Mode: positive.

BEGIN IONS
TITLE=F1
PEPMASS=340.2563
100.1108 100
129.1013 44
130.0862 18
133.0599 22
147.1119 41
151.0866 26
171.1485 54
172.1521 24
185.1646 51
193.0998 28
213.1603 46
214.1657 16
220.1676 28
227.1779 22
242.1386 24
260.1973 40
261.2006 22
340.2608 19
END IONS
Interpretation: Low-mass fragments fit 100.1108 C6H14N+. Candidate ion formulas, none certain: C18H34N3O3+ (86% of fragment height). RT = 6.1 min

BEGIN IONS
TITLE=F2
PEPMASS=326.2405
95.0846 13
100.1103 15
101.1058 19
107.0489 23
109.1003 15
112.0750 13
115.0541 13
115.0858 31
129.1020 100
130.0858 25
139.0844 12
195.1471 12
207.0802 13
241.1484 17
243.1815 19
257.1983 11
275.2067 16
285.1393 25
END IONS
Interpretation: Low-mass fragments fit 115.0858 C5H11N2O+, 101.1058 C5H13N2+, 100.1103 C6H14N+. Candidate ion formulas, none certain: C17H32N3O3+ (77% of fragment height). RT = 6.1 min

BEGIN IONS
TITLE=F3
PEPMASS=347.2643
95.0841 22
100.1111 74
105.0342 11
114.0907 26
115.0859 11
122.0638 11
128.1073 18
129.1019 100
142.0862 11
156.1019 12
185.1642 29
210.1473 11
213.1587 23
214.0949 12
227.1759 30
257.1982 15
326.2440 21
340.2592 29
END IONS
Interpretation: Low-mass fragments fit 115.0859 C5H11N2O+, 100.1111 C6H14N+. Candidate ion formulas, none certain: C21H35N2O2+ (82% of fragment height). RT = 6.1 min

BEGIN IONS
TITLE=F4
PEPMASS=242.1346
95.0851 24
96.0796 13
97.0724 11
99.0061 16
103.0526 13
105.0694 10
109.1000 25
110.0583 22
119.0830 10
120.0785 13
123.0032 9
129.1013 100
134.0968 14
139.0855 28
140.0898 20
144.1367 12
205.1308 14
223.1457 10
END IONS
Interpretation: Neutral losses: C6H10O4 to 96.0796. RT = 6.2 min

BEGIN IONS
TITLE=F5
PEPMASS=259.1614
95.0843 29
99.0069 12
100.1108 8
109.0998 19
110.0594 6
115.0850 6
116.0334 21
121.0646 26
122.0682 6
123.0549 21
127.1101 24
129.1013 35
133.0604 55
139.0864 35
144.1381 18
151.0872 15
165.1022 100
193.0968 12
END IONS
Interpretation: Best ion formula, uncertain: C12H23N2O4+. This scan alone may not settle the call. RT = 6.2 min.
Chance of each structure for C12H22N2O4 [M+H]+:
4-amino-2-(octanoylamino)-4-oxobutanoic acid, CCCCCCCC(=O)NC(CC(N)=O)C(=O)O (in silico): 11%
something else: 89%
Peaks:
m/z 193.0968 C10H13N2O2+ (C2H10O2 lost)
m/z 165.1022 C9H13N2O+ (C3H10O3 lost)
m/z 144.1381 C8H18NO+
m/z 139.0864 C7H11N2O+
m/z 133.0604 C4H9N2O3+
m/z 129.1013 C6H13N2O+
m/z 127.1101 C8H15O+
m/z 123.0549 C6H7N2O+
m/z 121.0646 C8H9O+
m/z 116.0334 C4H6NO3+
m/z 115.0850 C5H11N2O+
m/z 110.0594 C6H8NO+
m/z 109.0998 C8H13+
m/z 100.1108 C6H14N+
m/z 99.0069 C4H3O3+
m/z 95.0843 C7H11+

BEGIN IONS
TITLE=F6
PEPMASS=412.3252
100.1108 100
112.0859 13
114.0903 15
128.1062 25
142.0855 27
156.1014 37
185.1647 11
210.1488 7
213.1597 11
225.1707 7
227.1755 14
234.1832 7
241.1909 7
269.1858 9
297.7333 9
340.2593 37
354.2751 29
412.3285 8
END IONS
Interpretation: Low-mass fragments fit 100.1108 C6H14N+. RT = 6.3 min

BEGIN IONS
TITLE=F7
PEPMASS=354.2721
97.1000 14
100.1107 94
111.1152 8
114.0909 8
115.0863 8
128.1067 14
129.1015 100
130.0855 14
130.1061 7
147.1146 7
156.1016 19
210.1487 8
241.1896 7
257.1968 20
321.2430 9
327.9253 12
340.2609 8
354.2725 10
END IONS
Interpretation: Low-mass fragments fit 115.0863 C5H11N2O+, 111.1152 C8H15+, 100.1107 C6H14N+, 97.1000 C7H13+. Candidate ion formulas, none certain: C19H36N3O3+ (88% of fragment height). RT = 6.3 min

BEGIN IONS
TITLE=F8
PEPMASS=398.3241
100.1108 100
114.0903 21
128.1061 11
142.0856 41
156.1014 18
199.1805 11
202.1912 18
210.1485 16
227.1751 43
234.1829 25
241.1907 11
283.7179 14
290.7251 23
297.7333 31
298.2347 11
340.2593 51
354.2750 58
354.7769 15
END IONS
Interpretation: Low-mass fragments fit 100.1108 C6H14N+. Candidate ion formulas, none certain: C23H44NO4+ (65% of fragment height). RT = 6.3 min

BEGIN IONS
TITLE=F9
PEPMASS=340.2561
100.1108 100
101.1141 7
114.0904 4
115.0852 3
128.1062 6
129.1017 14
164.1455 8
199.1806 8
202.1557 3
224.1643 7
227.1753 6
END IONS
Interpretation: Low-mass fragments fit 100.1108 C6H14N+. Candidate ion formulas, none certain: C18H34N3O3+ (89% of fragment height). RT = 6.4 min

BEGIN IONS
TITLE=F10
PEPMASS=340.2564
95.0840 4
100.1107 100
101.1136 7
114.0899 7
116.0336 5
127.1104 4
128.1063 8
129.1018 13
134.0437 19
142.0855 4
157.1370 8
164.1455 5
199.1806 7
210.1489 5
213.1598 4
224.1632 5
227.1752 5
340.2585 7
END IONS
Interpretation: Low-mass fragments fit 100.1107 C6H14N+. Candidate ion formulas, none certain: C18H34N3O3+ (75% of fragment height). RT = 6.5 min

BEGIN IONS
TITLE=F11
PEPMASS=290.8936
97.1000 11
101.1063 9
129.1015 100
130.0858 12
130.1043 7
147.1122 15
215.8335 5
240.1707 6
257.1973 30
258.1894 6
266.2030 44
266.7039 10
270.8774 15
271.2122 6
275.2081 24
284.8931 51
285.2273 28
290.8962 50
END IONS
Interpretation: Not annotated. RT = 6.5 min

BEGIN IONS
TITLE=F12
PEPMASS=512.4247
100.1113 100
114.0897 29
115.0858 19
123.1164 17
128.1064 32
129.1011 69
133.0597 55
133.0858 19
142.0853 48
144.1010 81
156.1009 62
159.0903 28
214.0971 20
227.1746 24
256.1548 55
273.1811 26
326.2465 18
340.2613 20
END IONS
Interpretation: Low-mass fragments fit 115.0858 C5H11N2O+, 100.1113 C6H14N+. RT = 6.7 min

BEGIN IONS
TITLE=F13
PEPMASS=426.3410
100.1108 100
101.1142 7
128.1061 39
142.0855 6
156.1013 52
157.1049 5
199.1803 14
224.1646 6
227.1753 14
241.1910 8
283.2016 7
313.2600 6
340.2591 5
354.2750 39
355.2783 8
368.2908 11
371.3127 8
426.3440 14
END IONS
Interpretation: Low-mass fragments fit 100.1108 C6H14N+. RT = 6.7 min

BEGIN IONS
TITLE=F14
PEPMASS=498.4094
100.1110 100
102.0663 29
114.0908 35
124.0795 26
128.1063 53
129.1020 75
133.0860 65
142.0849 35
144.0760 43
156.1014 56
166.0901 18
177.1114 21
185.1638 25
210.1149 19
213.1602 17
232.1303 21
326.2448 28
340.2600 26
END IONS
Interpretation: Low-mass fragments fit 100.1110 C6H14N+. RT = 6.8 min

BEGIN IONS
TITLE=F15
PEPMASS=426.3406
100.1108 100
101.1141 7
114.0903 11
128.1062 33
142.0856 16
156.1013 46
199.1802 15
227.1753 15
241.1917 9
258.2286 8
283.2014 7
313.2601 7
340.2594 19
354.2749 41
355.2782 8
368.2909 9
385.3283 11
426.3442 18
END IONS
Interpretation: Low-mass fragments fit 100.1108 C6H14N+. RT = 6.8 min

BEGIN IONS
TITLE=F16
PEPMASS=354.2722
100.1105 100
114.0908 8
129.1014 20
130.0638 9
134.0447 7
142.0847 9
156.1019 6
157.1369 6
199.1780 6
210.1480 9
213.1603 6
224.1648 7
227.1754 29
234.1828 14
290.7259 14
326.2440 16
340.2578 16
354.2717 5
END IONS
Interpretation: Neutral losses: C2H4 to 326.2440. Low-mass fragments fit 100.1105 C6H14N+. Candidate ion formulas, none certain: C19H36N3O3+ (84% of fragment height). RT = 7.1 min

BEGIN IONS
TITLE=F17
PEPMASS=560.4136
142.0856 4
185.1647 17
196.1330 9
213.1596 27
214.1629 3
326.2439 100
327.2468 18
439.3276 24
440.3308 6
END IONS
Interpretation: [M+H]+ of C31H53N5O4; a weak lead is CNC(C(=O)NC(C(=O)N(C)C(C(=O)N(C)C(C(=O)NCCc1ccccc1)C(C)C)C(C)C)C(C)C)C(C)C or something close to it. Class: Carboxylic acids and derivatives. RT = 7.3 min.
Chance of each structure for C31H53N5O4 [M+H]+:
CNC(C(=O)NC(C(=O)N(C)C(C(=O)N(C)C(C(=O)NCCc1ccccc1)C(C)C)C(C)C)C(C)C)C(C)C: 55%
CC(C)C(N)C(=O)N(C)C(C(=O)N(C)C(C(=O)N(C)C(C(=O)NCCc1ccccc1)C(C)C)C(C)C)C(C)C (in silico): 4%
something else: 41%
Peaks:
m/z 213.1596 C11H21N2O2+
m/z 196.1330 C11H18NO2+
m/z 185.1647 C10H21N2O+
m/z 142.0856 C7H12NO2+

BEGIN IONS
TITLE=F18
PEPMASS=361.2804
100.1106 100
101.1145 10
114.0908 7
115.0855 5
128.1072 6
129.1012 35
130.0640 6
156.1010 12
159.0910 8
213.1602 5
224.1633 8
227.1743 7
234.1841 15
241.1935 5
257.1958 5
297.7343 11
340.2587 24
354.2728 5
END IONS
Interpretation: Low-mass fragments fit 115.0855 C5H11N2O+, 100.1106 C6H14N+. Candidate ion formulas, none certain: C22H37N2O2+ (73% of fragment height). RT = 7.3 min

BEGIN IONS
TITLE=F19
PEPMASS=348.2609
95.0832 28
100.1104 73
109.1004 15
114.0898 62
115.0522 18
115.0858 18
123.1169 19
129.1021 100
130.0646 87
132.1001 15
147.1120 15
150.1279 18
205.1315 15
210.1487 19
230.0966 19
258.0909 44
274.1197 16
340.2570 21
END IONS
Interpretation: Low-mass fragments fit 150.1279 C10H16N+, 123.1169 C9H15+, 115.0858 C5H11N2O+, 100.1104 C6H14N+. Candidate ion formulas, none certain: C20H34N3O2+ (81% of fragment height). RT = 7.3 min

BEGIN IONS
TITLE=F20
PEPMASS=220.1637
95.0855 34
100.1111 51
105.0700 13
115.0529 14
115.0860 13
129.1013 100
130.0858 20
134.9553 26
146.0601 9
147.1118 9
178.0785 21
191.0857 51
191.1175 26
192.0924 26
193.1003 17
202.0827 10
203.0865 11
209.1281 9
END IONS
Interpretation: Neutral losses: C3H9NO2 to 129.1013. Low-mass fragments fit 115.0860 C5H11N2O+, 100.1111 C6H14N+. RT = 7.4 min

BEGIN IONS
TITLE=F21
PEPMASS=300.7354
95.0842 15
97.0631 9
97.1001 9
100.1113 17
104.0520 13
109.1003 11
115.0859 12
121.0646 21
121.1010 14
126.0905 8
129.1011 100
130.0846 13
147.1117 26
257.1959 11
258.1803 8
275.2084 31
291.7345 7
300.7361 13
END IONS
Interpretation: Low-mass fragments fit 100.1113 C6H14N+, 97.1001 C7H13+. RT = 7.5 min

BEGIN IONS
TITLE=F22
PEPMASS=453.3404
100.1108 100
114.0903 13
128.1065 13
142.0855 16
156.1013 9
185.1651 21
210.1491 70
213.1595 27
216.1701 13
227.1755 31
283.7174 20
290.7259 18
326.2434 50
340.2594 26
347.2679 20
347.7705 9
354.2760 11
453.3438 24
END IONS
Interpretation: Best ion formula, uncertain: C24H45N4O4+. RT = 7.7 min.
Peaks:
m/z 453.3438 C24H45N4O4+ precursor
m/z 347.2679 C21H35N2O2+
m/z 216.1701 C10H22N3O2+
m/z 213.1595 C11H21N2O2+
m/z 210.1491 C12H20NO2+
m/z 185.1651 C10H21N2O+
m/z 156.1013 C8H14NO2+
m/z 142.0855 C7H12NO2+
m/z 128.1065 C7H14NO+
m/z 114.0903 C6H12NO+
m/z 100.1108 C6H14N+

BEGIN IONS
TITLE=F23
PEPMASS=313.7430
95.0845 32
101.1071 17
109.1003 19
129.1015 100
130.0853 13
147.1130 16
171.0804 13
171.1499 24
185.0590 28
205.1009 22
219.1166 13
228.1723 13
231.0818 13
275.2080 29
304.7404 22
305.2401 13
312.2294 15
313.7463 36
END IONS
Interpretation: Low-mass fragments fit 101.1071 C5H13N2+. RT = 7.8 min

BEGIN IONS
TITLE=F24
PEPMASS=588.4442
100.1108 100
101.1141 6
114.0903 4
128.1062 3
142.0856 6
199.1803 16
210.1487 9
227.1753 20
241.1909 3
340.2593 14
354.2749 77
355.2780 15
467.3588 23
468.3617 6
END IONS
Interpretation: [M+H]+ of C33H57N5O4; a weak lead is CNC(C(=O)N(C)C(CC(C)C)C(=O)N(C)C(C(=O)N(C)C(C(=O)NCCc1ccccc1)C(C)C)C(C)C)C(C)C or something close to it. Class: Carboxylic acids and derivatives. RT = 7.8 min.
Peaks:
m/z 227.1753 C12H23N2O2+
m/z 210.1487 C12H20NO2+
m/z 199.1803 C11H23N2O+
m/z 142.0856 C7H12NO2+
m/z 114.0903 C6H12NO+
m/z 100.1108 C6H14N+

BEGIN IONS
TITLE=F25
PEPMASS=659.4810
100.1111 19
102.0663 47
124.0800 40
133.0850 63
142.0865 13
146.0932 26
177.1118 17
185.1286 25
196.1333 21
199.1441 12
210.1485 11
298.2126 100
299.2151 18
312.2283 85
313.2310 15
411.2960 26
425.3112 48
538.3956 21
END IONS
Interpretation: Ion C36H63N6O5+, likely [M+H]+ of C36H62N6O5; structure open. RT = 7.9 min.
Peaks:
m/z 210.1485 C12H20NO2+
m/z 199.1441 C10H19N2O2+
m/z 196.1333 C11H18NO2+
m/z 185.1286 C9H17N2O2+
m/z 142.0865 C7H12NO2+
m/z 102.0663 C3H8N3O+
m/z 100.1111 C6H14N+

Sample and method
Organism: Photorhabdus or Xenorhabdus
Mass spectrometer: impact
Preparation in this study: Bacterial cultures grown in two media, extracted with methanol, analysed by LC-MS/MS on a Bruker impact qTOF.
Sample metadata: method: Bruker impact qTOF LC-MS/MS; extract: methanol; material: bacterial culture extract
Project: PhotoXeno Thai screen
